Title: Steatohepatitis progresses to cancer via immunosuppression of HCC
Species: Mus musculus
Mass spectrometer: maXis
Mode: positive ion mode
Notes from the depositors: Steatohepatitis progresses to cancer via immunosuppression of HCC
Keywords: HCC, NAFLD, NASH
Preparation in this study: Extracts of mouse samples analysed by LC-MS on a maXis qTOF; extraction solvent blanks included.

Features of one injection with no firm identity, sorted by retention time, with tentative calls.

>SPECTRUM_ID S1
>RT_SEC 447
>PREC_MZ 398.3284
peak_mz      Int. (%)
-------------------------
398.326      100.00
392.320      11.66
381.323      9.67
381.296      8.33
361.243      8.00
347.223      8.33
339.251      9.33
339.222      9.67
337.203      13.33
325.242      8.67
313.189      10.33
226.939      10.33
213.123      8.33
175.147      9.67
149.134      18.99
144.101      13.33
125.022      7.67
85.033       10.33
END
Composition C23H44NO4+; not identified further. This scan alone may not settle the call.

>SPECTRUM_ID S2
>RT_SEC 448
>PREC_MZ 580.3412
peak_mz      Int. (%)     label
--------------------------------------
580.341      100.00       C30H50N3O6S+ precursor
505.308      1.97
452.309      3.44
451.305      7.50
309.087      3.37         C17H13N2O4+
308.092      28.98
291.062      2.13         C13H11N2O6+
273.260      2.42         C20H33+
233.058      8.14         C11H9N2O4+
179.048      33.30        C5H11N2O3S+
162.021      11.32
149.131      3.13
123.118      3.56         C9H15+
121.102      2.80         C9H13+
109.101      2.85         C8H13+
95.087       2.89
81.072       5.81
76.023       2.32
END
[M+H]+ of C30H49N3O6S; a weak lead is CC(C)=CCCC(C)=CCCC(C)=CCCC(C)=CCSCC(NC(=O)CCC(N)C(=O)O)C(=O)NCC(=O)O or something close to it. Class: Carboxylic acids and derivatives. (p = 0.63).
Structure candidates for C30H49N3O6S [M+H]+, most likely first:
  CC(C)=CCCC(C)=CCCC(C)=CCCC(C)=CCSCC(NC(=O)CCC(N)C(=O)O)C(=O)NCC(=O)O 0.63
  CC(C)=CCCC(C)=CCCC(C)=CCCC(C)=CCNC(CCC(=O)NC(CS)C(=O)NCC(=O)O)C(=O)O 0.09
  other 0.28

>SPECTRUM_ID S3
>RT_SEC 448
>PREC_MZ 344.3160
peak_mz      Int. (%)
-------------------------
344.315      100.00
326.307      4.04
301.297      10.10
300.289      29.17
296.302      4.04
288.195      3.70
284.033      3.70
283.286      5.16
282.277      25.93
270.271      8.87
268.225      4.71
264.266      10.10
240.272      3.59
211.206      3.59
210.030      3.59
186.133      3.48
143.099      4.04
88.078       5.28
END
Ion formula probably C20H42NO3+.

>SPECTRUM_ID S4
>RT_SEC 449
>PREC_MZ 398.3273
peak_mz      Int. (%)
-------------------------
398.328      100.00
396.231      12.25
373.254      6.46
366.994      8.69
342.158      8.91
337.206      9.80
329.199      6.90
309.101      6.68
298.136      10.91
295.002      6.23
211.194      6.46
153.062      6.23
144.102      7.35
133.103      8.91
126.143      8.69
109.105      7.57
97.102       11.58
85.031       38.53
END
Composition C23H44NO4+; not identified further. This scan alone may not settle the call.

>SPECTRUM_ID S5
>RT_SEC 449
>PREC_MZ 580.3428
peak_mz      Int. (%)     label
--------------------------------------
580.343      100.00       C30H50N3O6S+ precursor
505.312      5.29         C28H45N2O4S+ (loss of C2H5NO2)
451.296      10.53        C28H39N2O3+
310.091      3.36         C18H16NO2S+
309.097      6.62
308.094      35.77
233.059      7.33
180.052      4.68
179.050      41.89
163.028      3.36
162.022      25.66
149.134      7.28
135.113      3.51         C5H15N2O2+
123.117      5.04         C9H15+
121.100      8.40
96.090       3.41
81.072       14.55
76.023       5.40
END
[M+H]+ of C30H49N3O6S; a weak lead is CC(C)=CCCC(C)=CCCC(C)=CCCC(C)=CCSCC(NC(=O)CCC(N)C(=O)O)C(=O)NCC(=O)O or something close to it. (p = 0.62).
Structure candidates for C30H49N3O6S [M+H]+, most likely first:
  CC(C)=CCCC(C)=CCCC(C)=CCCC(C)=CCSCC(NC(=O)CCC(N)C(=O)O)C(=O)NCC(=O)O 0.62
  CC(C)=CCCC(C)=CCCC(C)=CCCC(C)=CCNC(CCC(=O)NC(CS)C(=O)NCC(=O)O)C(=O)O 0.09
  other 0.29

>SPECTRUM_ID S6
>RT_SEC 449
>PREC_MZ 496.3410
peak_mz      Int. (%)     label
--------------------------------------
496.343      20.10        C24H51NO7P+ precursor
494.318      5.46
481.266      4.15
480.261      5.18
393.234      4.63
313.272      35.18
185.077      11.06
184.073      100.00       C5H15NO4P+
155.013      5.87
125.000      8.92         C2H6O4P+
106.053      8.22
END
Composition C24H51NO7P+; not identified further. Class: Glycerophospholipids. This scan alone may not settle the call. (p = 0.98)

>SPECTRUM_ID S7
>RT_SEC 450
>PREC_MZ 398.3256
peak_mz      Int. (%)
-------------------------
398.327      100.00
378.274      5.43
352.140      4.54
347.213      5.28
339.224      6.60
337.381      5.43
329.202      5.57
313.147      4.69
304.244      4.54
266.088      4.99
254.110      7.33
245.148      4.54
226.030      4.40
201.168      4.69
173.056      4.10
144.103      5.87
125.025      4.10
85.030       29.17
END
Composition C23H44NO4+; not identified further. This scan alone may not settle the call.

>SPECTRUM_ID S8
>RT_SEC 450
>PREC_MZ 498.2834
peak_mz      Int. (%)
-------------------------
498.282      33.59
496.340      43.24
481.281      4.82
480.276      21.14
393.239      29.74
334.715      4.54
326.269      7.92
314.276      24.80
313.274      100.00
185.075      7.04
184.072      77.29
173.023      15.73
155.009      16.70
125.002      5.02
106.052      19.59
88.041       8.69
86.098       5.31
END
Ion formula probably C22H45NO9P+. This scan alone may not settle the call.

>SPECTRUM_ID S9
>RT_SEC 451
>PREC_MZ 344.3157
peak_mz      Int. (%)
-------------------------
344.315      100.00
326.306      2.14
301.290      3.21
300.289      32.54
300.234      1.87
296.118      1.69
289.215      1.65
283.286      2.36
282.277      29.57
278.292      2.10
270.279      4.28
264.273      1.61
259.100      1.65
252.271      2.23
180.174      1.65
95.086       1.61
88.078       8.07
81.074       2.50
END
Composition C20H42NO3+; not identified further. This scan alone may not settle the call.

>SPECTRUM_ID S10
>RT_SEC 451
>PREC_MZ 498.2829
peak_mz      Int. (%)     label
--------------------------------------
498.284      33.79        C22H45NO9P+ precursor
496.343      34.52
480.273      26.61        C22H43NO8P+ (loss of H2O)
461.327      6.17
393.239      17.68
326.266      12.89
314.283      14.09
313.274      100.00       C19H37O3+
304.156      5.52
260.051      4.97
206.205      4.79
184.074      73.00        C5H15NO4P+
173.020      14.00
155.012      11.69
145.102      5.62         C11H13+
106.052      15.38
88.042       7.46
END
A weak lead: LPS 16:0, C22H44NO9P, [M+H]+. (p = 0.66)

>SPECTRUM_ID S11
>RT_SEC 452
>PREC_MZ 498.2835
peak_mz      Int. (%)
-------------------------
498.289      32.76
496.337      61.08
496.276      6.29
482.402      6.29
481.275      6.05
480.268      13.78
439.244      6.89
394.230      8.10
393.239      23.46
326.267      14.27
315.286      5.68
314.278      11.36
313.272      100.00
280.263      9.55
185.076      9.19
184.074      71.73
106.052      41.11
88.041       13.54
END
Ion formula probably C22H45NO9P+. This scan alone may not settle the call.

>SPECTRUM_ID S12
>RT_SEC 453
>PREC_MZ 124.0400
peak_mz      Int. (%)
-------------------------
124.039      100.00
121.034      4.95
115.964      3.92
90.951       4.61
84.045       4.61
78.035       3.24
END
Ion formula probably C6H6NO2+. This scan alone may not settle the call.

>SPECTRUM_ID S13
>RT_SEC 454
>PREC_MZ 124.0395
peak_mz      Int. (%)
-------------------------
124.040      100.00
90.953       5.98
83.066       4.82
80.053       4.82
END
Composition C6H6NO2+; not identified further. This scan alone may not settle the call.

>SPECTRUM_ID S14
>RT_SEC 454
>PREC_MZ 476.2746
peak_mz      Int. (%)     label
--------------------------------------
476.273      100.00       C21H44NNaO7P+ precursor
473.271      4.49
456.028      3.65
455.343      4.18
450.202      3.20
434.231      7.23         C18H38NNaO7P+ (loss of C3H6)
433.233      54.00        C19H39NaO7P+ (loss of C2H5N)
430.274      3.34
415.222      8.29         C19H37NaO6P+ (loss of C2H7NO)
353.270      4.64
314.270      7.15         C18H36NO3+
313.272      12.09
265.114      2.97
255.033      3.04
228.978      3.42
219.143      2.81
195.000      4.79
130.078      2.97
END
A weak lead: LPE 16:0, C21H44NO7P, [M+Na]+. (p = 0.52)

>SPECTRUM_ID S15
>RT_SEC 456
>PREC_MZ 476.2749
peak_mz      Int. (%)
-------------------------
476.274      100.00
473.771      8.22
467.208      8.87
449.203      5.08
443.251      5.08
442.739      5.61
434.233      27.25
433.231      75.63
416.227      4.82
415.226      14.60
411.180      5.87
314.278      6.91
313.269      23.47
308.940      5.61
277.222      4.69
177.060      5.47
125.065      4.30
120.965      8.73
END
Composition C21H44NNaO7P+; not identified further.

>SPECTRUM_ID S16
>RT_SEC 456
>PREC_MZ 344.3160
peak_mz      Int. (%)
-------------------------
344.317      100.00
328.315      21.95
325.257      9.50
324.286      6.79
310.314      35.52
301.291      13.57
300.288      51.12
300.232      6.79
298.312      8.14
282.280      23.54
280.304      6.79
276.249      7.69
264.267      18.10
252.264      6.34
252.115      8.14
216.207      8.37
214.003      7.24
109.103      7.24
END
Ion formula probably C20H42NO3+.

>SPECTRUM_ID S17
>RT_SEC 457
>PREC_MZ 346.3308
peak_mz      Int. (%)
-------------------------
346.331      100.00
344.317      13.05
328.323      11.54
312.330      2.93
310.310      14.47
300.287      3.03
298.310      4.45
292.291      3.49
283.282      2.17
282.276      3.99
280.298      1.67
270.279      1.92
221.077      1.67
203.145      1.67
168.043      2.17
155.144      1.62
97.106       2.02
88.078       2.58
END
Composition C20H44NO3+; not identified further.

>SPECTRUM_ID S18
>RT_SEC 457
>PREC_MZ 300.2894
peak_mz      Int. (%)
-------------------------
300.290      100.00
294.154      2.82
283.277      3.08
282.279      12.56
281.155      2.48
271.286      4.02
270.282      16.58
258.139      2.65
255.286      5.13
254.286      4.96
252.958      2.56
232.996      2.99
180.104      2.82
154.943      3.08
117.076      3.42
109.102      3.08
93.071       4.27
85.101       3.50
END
Likely formula C18H37NO2 ([M+H]+, ion C18H38NO2+).

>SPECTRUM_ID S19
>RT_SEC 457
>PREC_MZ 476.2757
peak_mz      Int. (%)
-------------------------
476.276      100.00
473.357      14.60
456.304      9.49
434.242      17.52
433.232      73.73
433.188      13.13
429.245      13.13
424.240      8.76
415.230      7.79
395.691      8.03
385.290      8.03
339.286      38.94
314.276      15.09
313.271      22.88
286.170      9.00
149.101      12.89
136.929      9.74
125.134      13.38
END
A weak lead: LPE 16:0, C21H44NO7P, [M+Na]+.

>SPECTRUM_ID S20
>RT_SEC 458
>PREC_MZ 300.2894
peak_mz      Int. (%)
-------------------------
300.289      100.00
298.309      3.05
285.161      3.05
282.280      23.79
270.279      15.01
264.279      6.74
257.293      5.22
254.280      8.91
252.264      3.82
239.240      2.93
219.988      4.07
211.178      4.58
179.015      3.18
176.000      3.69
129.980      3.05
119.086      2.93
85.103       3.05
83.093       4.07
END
Composition C18H38NO2+; not identified further.

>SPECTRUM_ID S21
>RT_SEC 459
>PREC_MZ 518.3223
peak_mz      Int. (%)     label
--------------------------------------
518.321      100.00       C24H50NNaO7P+ precursor
516.372      4.24
516.307      3.89
515.827      4.24
515.368      2.83
515.323      9.97
496.337      2.76
486.286      4.10
478.327      4.32
461.261      3.96
460.249      15.56
459.249      62.11        C21H41NaO7P+ (loss of C3H9N)
455.311      3.11
449.205      4.17
313.273      8.20         C19H37O3+
312.245      2.90
104.108      35.08        C5H14NO+
86.098       6.86
END
A weak lead: LPC 16:0, C24H50NO7P, [M+Na]+. (p = 0.63)

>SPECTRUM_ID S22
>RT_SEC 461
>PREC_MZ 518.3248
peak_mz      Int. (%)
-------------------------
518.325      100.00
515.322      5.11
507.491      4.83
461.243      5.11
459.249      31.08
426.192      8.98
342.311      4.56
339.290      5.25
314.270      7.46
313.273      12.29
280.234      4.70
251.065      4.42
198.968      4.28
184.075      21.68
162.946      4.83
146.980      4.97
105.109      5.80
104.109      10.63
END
Ion formula probably C26H49NO7P+. This scan alone may not settle the call.

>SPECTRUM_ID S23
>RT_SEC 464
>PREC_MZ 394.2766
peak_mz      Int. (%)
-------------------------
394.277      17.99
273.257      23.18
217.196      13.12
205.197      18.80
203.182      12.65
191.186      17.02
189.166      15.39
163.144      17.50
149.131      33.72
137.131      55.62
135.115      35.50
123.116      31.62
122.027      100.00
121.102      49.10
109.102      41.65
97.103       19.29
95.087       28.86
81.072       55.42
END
Composition C23H40NO2S+; not identified further. This scan alone may not settle the call.

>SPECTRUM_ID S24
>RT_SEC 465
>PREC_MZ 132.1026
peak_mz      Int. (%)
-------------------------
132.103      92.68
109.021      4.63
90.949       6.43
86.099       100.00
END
Composition C6H14NO2+; not identified further. This scan alone may not settle the call.

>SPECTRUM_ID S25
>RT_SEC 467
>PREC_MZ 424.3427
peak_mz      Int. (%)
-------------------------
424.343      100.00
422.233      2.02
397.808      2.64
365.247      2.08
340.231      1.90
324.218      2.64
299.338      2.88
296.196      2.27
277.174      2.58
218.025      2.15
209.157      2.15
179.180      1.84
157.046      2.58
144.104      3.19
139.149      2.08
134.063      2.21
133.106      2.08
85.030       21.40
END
Composition C25H46NO4+; not identified further. This scan alone may not settle the call.
